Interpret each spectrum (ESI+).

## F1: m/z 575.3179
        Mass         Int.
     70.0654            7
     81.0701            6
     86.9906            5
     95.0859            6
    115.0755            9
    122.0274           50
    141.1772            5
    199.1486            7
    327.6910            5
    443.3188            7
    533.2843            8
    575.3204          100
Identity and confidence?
By mass alone: 95.0859 C7H11+, 81.0701 C6H9+, 70.0654 C4H8N+. RT = 4.0 min

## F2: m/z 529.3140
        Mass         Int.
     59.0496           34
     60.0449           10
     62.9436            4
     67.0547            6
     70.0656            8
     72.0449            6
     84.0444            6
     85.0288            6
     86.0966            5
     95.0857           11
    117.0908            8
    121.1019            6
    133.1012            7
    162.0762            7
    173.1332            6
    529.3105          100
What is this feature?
By mass alone: 173.1332 C13H17+, 133.1012 C10H13+, 121.1019 C9H13+, 95.0857 C7H11+, 86.0966 C5H12N+, 85.0288 C4H5O2+, 84.0444 C4H6NO+, 72.0449 C3H6NO+, 70.0656 C4H8N+, 67.0547 C5H7+, 60.0449 C2H6NO+, 59.0496 C3H7O+. Commonly read as 84.0444 (glutamate or glutamine fragment), 70.0656 (proline immonium), though other structures fit. RT = 4.0 min

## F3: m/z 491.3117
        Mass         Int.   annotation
     84.0810          100    C5H10N+
     95.0856           24     C7H11+
    107.0856           20     C8H11+
    121.1015           18     C9H13+
    128.0706           24  C6H10NO2+
    130.0864           48  C6H12NO2+
    145.1012           17    C11H13+
    149.1326           19    C11H17+
    159.1170           18    C12H15+
    166.1592           25   C11H20N+
    173.1328           29    C13H17+
    175.1489           28    C13H19+
    176.1521           19
    183.1858           19  C11H23N2+
    191.1430           28   C13H19O+
    255.1705           42 C13H23N2O3+
    473.3012           74 C27H41N2O5+ (H2O lost)
    474.3033           24
Identity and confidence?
C27H43N2O6+; most likely C27H42N2O6 as [M+H]+. No structure assigned. RT = 4.0 min

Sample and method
Organism: Mus musculus
Instrument: QExactive
Time: 2 weeks
Strain: DBA/2J
Material: feces
Study: Mouse Paroxetine administration
Keywords: fecal metabolome, paroxetine, mouse
Accession: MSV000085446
